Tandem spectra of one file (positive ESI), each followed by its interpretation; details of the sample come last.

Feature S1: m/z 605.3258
s > 25 %: m/z 327.2144 [C16H32NaO5+], 605.3268 [precursor]
m 5–25 %: m/z 301.0950, 309.2082, 319.1070, 328.2204, 603.3093
Interpretation: Tentative composition C31H50NaO10+. Another ion of the same compound would help confirm this. Retention 5.1 min.

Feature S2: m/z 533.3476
s > 25 %: m/z 201.1273 [C14H17O+], 219.1376 [C14H19O2+], 229.1232 [C15H17O2+], 247.1328 [C15H19O3+], 533.3474 [precursor]
m 5–25 %: m/z 81.0701 [C6H9+], 95.0849 [C7H11+], 107.0853 [C8H11+], 109.1013 [C8H13+], 117.0701 [C9H9+], 119.0846 [C9H11+], 121.0998, 129.0686, 131.0844, 133.1002 [C10H13+], 135.1164 [C10H15+], 143.0844, 145.0997, 149.1309, 157.0999, 159.1165 [C12H15+], 173.0613, 173.1317 [C13H17+], 183.1146, 185.1303, 187.0741, 215.1779, 217.1230 [C14H17O2+], 220.1404, 233.1891 [C16H25O+], 251.1991 [C16H27O2+]
w ≤ 5 %: m/z 147.1163 [C11H15+], 174.1358, 230.1236, 252.2060, 265.1434 [C15H21O4+]
Interpretation: Tentative composition C31H49O7+. Retention 5.9 min.
Chance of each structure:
  CC1(CO)C2CC3(C(C=O)CCC13)C(OC(=O)CCCCCCCC=CCCCCCCO)C=C2C(=O)O as [M+H]+ 0.06
  CC1(C)C2CC3(C(C=O)CCC13)C(OC(=O)CCCCCCCC(O)C(O)CCCCCCO)C=C2C(=O)O as [M+H-H2O]+ 0.05
  CC1(C)C2CC3(C(C=O)CCC13)C(OC(=O)CCCCCCCCCCCCCCC(=O)O)C=C2C(=O)O as [M+H]+ (in silico) 0.03
  not listed 0.86

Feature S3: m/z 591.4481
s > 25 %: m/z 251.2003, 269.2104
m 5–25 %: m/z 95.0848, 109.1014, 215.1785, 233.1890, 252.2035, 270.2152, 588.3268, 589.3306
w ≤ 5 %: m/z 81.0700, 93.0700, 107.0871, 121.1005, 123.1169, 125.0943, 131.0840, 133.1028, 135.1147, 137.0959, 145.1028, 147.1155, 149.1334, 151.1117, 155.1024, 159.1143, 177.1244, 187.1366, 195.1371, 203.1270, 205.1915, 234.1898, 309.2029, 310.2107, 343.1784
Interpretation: Fragments with one fitting formula: 109.1014 C8H13+, 95.0848 C7H11+. Retention 6.0 min.

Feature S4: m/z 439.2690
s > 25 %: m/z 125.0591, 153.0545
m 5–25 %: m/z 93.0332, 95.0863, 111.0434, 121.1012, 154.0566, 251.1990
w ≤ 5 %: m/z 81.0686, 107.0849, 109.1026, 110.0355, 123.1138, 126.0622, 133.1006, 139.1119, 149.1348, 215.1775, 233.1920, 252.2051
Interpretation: Fragments with one fitting formula: 121.1012 C9H13+, 95.0863 C7H11+. Retention 5.9 min.

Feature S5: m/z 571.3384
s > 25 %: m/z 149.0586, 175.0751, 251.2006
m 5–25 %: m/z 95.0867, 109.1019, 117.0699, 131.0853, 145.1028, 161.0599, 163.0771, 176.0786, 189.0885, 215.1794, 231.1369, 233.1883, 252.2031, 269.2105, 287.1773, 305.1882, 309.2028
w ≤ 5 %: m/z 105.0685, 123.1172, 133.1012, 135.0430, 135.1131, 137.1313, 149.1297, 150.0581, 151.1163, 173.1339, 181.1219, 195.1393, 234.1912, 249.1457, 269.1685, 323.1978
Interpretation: Fragments with one fitting formula: 131.0853 C10H11+, 117.0699 C9H9+, 109.1019 C8H13+. Retention 6.6 min.

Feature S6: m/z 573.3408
s > 25 %: m/z 309.2044, 573.3405 [precursor]
m 5–25 %: m/z 287.1246 [C15H20NaO4+], 310.2077, 571.3245
w ≤ 5 %: m/z 229.1231 [C15H17O2+], 285.1113, 288.1316 [C15H21NaO4+•], 291.1906, 311.2091, 327.2055, 343.1834, 344.1770, 571.2872
Interpretation: Ion C31H50NaO8+, likely [M+Na]+ of C31H50O8; structure open. Retention 5.9 min.
Chance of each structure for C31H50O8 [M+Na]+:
  CC1(C)C2CC3(C(C=O)CCC13)C(OC(=O)CCCCCCCC(O)C(O)CCCCCCO)C=C2C(=O)O 0.32
  C=C1COC2(O)C3OC34C(OC(=O)C(C)C(O)C(C)=CC(CO)CCCCCCC)CCC(C)C4(C)CC12O (in silico) 0.03
  not listed 0.65

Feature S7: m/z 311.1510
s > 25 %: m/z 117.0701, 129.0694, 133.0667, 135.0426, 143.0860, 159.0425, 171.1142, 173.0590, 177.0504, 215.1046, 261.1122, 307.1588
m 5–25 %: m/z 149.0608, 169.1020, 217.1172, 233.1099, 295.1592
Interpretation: Fragments with one fitting formula: 169.1020 C13H13+, 143.0860 C11H11+, 129.0694 C10H9+, 117.0701 C9H9+. Retention 5.2 min.

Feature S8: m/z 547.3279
s > 25 %: m/z 187.1110 [C13H15O+], 215.1062 [C14H15O2+], 233.1162 [C14H17O3+], 251.1994 [C16H27O2+], 261.1134 [C15H17O4+], 547.3281 [precursor]
m 5–25 %: m/z 81.0711, 95.0860 [C7H11+], 107.0872, 109.1008 [C8H13+], 121.1011 [C9H13+], 123.1160 [C9H15+], 129.0686, 133.0991, 135.1175 [C10H15+], 143.0855 [C11H11+], 145.0999, 149.1317 [C11H17+], 151.1110 [C10H15O+], 159.1171 [C12H15+], 169.1001 [C13H13+], 171.1158 [C13H15+], 173.0599 [C11H9O2+], 177.0535 [C10H9O3+], 197.0940, 205.0486 [C11H9O4+], 205.1158, 216.1107, 217.1230 [C14H17O2+], 233.1908 [C16H25O+], 234.1213, 243.1034, 252.2042, 269.2059, 279.1197, 531.3302
Interpretation: Tentative composition C31H47O8+. Another ion of the same compound would help confirm this. Retention 6.0 min.

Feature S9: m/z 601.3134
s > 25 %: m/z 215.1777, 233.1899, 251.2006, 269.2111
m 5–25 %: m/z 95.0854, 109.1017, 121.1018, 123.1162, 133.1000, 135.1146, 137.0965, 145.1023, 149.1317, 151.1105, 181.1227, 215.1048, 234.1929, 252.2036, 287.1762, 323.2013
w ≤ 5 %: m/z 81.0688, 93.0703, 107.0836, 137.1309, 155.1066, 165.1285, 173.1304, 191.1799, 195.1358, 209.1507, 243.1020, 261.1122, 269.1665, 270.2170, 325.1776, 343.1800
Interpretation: Fragments with one fitting formula: 149.1317 C11H17+, 137.0965 C9H13O+, 123.1162 C9H15+, 121.1018 C9H13+, 109.1017 C8H13+, 95.0854 C7H11+. Retention 5.9 min.

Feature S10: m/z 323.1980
s > 25 %: m/z 81.0694 [C6H9+], 93.0703 [C7H9+], 95.0847 [C7H11+], 109.1008 [C8H13+], 121.1008 [C9H13+], 123.1158 [C9H15+], 131.0858 [C10H11+], 133.1011 [C10H13+], 135.1164 [C10H15+], 149.1326 [C11H17+], 159.1169 [C12H15+], 215.1778, 251.1990
m 5–25 %: m/z 67.0551 [C5H7+], 79.0542 [C6H7+], 83.0835, 85.0664, 91.0548 [C7H7+], 105.0696 [C8H9+], 107.0855 [C8H11+], 110.1044, 111.0796 [C7H11O+], 119.0830, 121.0658 [C8H9O+], 134.1040, 135.0773 [C7H12NaO+], 137.0973, 137.1321 [C10H17+], 145.1021 [C11H13+], 147.1171 [C11H15+], 151.1113 [C10H15O+], 163.1099 [C9H16NaO+], 173.1304, 187.1479 [C14H19+], 209.1541 [C13H21O2+], 233.1897 [C16H25O+ (loss of C4H3NaO)]
Interpretation: Tentative composition C20H28NaO2+. Another ion of the same compound would help confirm this. Retention 5.5 min.

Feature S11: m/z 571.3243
s > 25 %: m/z 309.2043, 571.3230 [precursor]
m 5–25 %: m/z 215.1090, 251.1987 [C14H28NaO2+], 285.1108, 310.2051, 325.1972 [C16H30NaO5+]
w ≤ 5 %: m/z 109.1005 [C8H13+], 129.0689 [C10H9+], 187.1131, 245.1139 [C13H18NaO3+], 286.1091, 327.2068, 547.3138
Interpretation: Tentative composition C31H48NaO8+. Another ion of the same compound would help confirm this. Retention 6.0 min.

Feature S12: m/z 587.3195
s > 25 %: m/z 251.2006 [C16H27O2+], 309.2044, 587.3199 [precursor]
m 5–25 %: m/z 95.0841, 107.0836, 109.1001, 121.1006 [C9H13+], 123.1178 [C9H15+], 125.0947 [C6H14NaO+], 133.1008 [C10H13+], 135.1181, 139.1053, 151.1109 [C10H15O+], 195.1373 [C12H19O2+], 215.1809, 233.1906 [C16H25O+], 249.1736, 252.2059, 269.2089 [C14H30NaO3+], 301.1081 [C17H17O5+], 325.1959, 343.1801, 543.3270 [C30H48NaO7+ (loss of CO2)], 585.3008
w ≤ 5 %: m/z 131.0830, 145.0885, 187.1363
Interpretation: Tentative composition C31H48NaO9+. Another ion of the same compound would help confirm this. Retention 6.0 min.

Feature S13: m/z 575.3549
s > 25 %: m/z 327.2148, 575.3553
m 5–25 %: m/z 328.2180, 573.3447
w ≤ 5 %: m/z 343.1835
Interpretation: Ion C31H52NaO8+, likely [M+Na]+ of C31H52O8; structure open. Another ion of the same compound would help confirm this. Retention 5.8 min.

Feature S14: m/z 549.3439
s > 25 %: m/z 217.1215 [C14H17O2+], 233.1895 [C16H25O+], 251.2005 [C16H27O2+], 531.3314 [C31H47O7+ (loss of H2O)], 532.3342
m 5–25 %: m/z 81.0711, 95.0857 [C7H11+], 97.1002 [C7H13+], 107.0844, 109.1009 [C8H13+], 119.0859 [C9H11+], 121.0993, 123.1171 [C9H15+], 133.1008 [C10H13+], 135.1165 [C10H15+], 143.0843, 145.0990, 147.1167 [C11H15+], 149.1301, 151.1113 [C10H15O+], 159.1142, 171.1174 [C13H15+], 173.1307, 187.0723, 189.1123 [C9H17O4+], 199.1136, 205.1978, 215.1786 [C16H23+], 218.1265, 227.1051, 245.1151, 252.2045, 269.2121 [C16H29O3+], 270.2116, 533.3407, 549.3371 [precursor]
Interpretation: Ion C31H49O8+, likely [M+H]+ of C31H48O8; structure open. Retention 6.2 min.

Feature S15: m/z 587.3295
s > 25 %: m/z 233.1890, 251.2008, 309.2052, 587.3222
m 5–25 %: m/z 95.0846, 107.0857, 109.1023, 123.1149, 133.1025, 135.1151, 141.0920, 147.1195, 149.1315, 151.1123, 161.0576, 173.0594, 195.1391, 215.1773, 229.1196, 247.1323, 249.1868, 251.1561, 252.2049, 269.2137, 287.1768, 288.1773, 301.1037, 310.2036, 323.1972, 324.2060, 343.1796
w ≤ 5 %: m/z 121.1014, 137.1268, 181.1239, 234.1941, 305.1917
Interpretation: Fragments with one fitting formula: 151.1123 C10H15O+, 141.0920 C8H13O2+, 107.0857 C8H11+. Retention 5.9 min.

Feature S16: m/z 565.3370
s > 25 %: m/z 251.2004 [C16H27O2+], 269.2103 [C16H29O3+]
m 5–25 %: m/z 81.0701 [C6H9+], 95.0851 [C7H11+], 109.1014 [C8H13+], 121.0995, 123.1164 [C9H15+], 133.1011 [C10H13+], 135.1176 [C10H15+], 149.0598 [C9H9O2+], 151.1094, 161.0607 [C10H9O2+], 173.1334 [C13H17+], 187.1129 [C13H15O+], 215.1048, 215.1819, 217.1223 [C14H17O2+], 233.1178 [C14H17O3+], 233.1892 [C16H25O+], 252.2033, 263.1267 [C15H19O4+], 547.3299 [C31H47O8+ (loss of H2O)], 548.3298, 563.3776
w ≤ 5 %: m/z 107.0855, 119.0856, 125.0952, 145.1006, 149.1325 [C11H17+], 209.1558, 234.1205, 234.1957, 243.1049, 245.1166, 261.1116, 270.2126
Interpretation: Tentative composition C31H49O9+. Retention 5.8 min.

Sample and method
Source given for the study: food metagenome
Mass spectrometer: maXis
Setting: solid material, frozen
Method: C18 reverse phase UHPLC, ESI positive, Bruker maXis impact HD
Food category: food_source_plant
Extract: ethanol-water (19:1)
Material: Candy_NFS
Data set: GFOP - Food - Beverage - Data set 1
